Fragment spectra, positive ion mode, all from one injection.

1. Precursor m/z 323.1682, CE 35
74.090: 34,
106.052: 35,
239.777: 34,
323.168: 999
Composition C13H24N4NaO4+; not identified further. Another ion of the same compound would help confirm this. Eluted at 9.1 min.

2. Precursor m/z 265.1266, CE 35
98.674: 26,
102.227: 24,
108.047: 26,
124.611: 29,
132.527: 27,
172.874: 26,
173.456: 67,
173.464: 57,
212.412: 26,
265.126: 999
Composition C10H18N4NaO3+; not identified further. Another ion of the same compound would help confirm this. Eluted at 9.2 min.

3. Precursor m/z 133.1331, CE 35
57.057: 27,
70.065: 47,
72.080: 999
Likely formula C6H16N2O ([M+H]+, ion C6H17N2O+). Class: Organonitrogen compounds. Eluted at 9.1 min.
Peak assignments: 72.080: C4H10N+; 70.065: C4H8N+
Candidates for C6H16N2O [M+H]+, with the chance of each: 2-(dimethylamino)-N,N-dimethylethanamine oxide, CN(C)CC[N+](C)(C)[O-] (in silico) (0.06); 2-[2-(dimethylamino)ethoxy]ethanamine, CN(C)CCOCCN (0.05); other (0.89)

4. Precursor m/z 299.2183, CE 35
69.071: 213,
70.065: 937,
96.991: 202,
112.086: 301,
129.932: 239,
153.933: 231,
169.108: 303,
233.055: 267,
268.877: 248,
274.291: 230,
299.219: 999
Tentative composition C13H27N6O2+. This scan alone may not settle the call. Eluted at 9.1 min.

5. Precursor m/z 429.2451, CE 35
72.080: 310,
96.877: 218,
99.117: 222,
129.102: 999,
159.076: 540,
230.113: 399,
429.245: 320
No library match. Formula: undetermined. Eluted at 9.1 min.

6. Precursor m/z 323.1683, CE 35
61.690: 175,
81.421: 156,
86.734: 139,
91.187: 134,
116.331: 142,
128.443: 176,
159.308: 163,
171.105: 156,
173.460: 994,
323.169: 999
Composition C13H24N4NaO4+; not identified further. Another ion of the same compound would help confirm this. Some main peaks are unassigned, so the spectrum may be mixed. Eluted at 9.1 min.

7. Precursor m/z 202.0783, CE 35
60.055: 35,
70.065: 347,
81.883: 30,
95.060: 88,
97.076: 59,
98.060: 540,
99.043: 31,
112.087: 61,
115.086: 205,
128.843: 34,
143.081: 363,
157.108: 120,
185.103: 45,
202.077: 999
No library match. Formula: undetermined. The spectrum may be mixed. Eluted at 9.1 min.

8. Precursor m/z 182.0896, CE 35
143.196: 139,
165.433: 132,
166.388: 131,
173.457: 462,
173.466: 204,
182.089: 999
Tentative composition C6H13N3NaO2+. Another ion of the same compound would help confirm this. Eluted at 9.2 min.

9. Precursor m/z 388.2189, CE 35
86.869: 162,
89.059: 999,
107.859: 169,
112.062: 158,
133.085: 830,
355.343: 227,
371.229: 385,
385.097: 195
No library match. Formula: undetermined. The spectrum may be mixed. Eluted at 9.1 min.

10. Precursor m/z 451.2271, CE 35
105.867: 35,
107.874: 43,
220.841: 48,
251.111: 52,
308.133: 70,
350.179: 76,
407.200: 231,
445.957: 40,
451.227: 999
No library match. Formula: undetermined. Eluted at 9.1 min.

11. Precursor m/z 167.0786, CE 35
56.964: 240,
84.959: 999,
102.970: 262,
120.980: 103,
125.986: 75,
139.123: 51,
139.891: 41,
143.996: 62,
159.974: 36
Reads as inorganic or metal-containing ion. The spectrum may be mixed. Eluted at 9.1 min.

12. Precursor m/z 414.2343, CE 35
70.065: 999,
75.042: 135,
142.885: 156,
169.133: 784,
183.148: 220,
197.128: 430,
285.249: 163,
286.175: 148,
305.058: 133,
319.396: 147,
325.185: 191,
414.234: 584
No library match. Formula: undetermined. Eluted at 9.1 min.

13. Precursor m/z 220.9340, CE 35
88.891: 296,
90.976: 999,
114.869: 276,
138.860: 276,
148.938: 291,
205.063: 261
Reads as inorganic or metal-containing ion. Eluted at 9.1 min.

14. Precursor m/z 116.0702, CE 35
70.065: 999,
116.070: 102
[M+H]+ of C5H9NO2, probably Proline, O=C(O)C1CCCN1. Class: Carboxylic acids and derivatives. This scan alone may not settle the call. Eluted at 9.1 min.
Peak assignments: 116.070: C5H10NO2+ precursor; 70.065: C4H8N+ pyrrolinium (proline/pyrrolidine immonium)
Candidates for C5H9NO2 [M+H]+, with the chance of each: Proline, O=C(O)C1CCCN1 (0.75); 2-(prop-1-enylamino)acetic acid, CC=CNCC(=O)O (0.03); other (0.22)

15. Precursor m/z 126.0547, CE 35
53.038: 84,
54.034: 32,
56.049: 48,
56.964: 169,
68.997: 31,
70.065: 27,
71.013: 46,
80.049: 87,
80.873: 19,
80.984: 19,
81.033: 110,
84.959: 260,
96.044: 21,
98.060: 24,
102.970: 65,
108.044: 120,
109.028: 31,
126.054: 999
Composition C6H8NO2+; not identified further. Possibly formed in the source. Eluted at 9.1 min.
Peak assignments: 126.054: C6H8NO2+ precursor; 109.028: C6H5O2+; 108.044: C6H6NO+; 98.060: C5H8NO+; 96.044: C5H6NO+; 81.033: C5H5O+; 80.049: C5H6N+; 71.013: C3H3O2+; 70.065: C4H8N+; 68.997: C3HO2+; 56.049: C3H6N+; 54.034: C3H4N+; 53.038: C4H5+

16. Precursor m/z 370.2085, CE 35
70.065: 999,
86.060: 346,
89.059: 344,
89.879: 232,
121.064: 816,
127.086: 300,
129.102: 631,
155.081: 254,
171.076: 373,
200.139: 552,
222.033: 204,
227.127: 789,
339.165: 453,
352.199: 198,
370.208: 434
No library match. Formula: undetermined. Mass differences fit CH5N to 339.165. Eluted at 9.1 min.

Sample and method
Sample origin: Homo sapiens
Mass spectrometer: Obitrap ID-X Tribrid
Study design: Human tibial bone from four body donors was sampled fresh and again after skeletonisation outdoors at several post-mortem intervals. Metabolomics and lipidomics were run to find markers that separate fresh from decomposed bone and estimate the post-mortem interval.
Time: 790 days post-mortem
Material: tibial bone
Decomposition stage: Skeletonised
Clinical group: deceased body donor
Method: HILIC, positive ESI, metabolomics
Data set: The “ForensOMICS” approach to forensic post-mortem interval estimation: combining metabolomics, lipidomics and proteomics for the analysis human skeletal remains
